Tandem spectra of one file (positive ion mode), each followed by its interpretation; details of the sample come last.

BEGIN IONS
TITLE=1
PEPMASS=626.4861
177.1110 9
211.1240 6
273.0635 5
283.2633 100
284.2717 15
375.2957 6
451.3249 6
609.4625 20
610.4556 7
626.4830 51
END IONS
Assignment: [M+NH4]+ of C32H64O10; a weak lead is CCCCCCCCCCCCCCCC(=O)OCCOCCOCCOCCOCCOCCOCCOCCO or something close to it. A better scan would help confirm this. (p = 0.62). Observed at 7.6 min.
Structure candidates for C32H64O10 [M+NH4]+, most likely first: 62% CCCCCCCCCCCCCCCC(=O)OCCOCCOCCOCCOCCOCCOCCOCCO; 38% not listed

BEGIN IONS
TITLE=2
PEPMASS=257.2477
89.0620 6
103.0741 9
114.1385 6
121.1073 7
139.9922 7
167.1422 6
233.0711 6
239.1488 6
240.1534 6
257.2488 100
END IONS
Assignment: The ion is C16H33O2+. May be an in-source fragment. Observed at 7.6 min.

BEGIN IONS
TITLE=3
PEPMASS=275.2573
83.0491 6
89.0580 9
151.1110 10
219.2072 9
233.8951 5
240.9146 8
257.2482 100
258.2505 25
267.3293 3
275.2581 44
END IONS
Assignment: Ion formula probably C16H35O3+. Another ion of the same compound would help confirm this. (p = 0.75). Observed at 7.6 min.

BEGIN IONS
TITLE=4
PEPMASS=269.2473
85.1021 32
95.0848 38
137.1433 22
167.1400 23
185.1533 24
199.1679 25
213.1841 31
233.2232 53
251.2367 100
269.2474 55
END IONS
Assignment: The ion is C17H33O2+. Observed at 7.4 min.

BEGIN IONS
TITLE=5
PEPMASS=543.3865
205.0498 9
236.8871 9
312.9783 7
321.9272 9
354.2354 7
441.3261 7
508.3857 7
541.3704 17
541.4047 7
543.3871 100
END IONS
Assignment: The ion is C28H56NaO8+. Another ion of the same compound would help confirm this. Observed at 7.6 min.

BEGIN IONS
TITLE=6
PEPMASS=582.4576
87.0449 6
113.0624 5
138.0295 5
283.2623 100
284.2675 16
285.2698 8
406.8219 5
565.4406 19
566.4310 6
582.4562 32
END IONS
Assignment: [M+NH4]+ of C30H60O9; a weak lead is CCCCCCCCCCCCCCCC(=O)OCCOCCOCCOCCOCCOCCOCCO or something close to it. (p = 0.70). Observed at 7.6 min.
Structure candidates for C30H60O9 [M+NH4]+, most likely first: 70% CCCCCCCCCCCCCCCC(=O)OCCOCCOCCOCCOCCOCCOCCO; 30% not listed

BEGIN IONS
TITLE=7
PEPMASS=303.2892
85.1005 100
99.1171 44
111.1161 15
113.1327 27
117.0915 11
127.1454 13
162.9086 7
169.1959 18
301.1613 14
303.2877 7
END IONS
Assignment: Ion formula probably C18H39O3+. (p = 0.57). Observed at 7.5 min.

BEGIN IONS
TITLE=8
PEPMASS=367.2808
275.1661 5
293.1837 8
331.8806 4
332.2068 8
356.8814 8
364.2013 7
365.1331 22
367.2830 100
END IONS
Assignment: The ion is C20H40NaO4+. Another ion of the same compound would help confirm this. Observed at 7.6 min.

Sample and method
Sample origin: Homo sapiens
Mass spectrometer: maXis
Method: C18 reverse phase, ESI positive, maXis
Extract: ethanol-water 1:1
Clinical group: healthy
Material: facial skin swab
Dataset: Shiseido skin samples
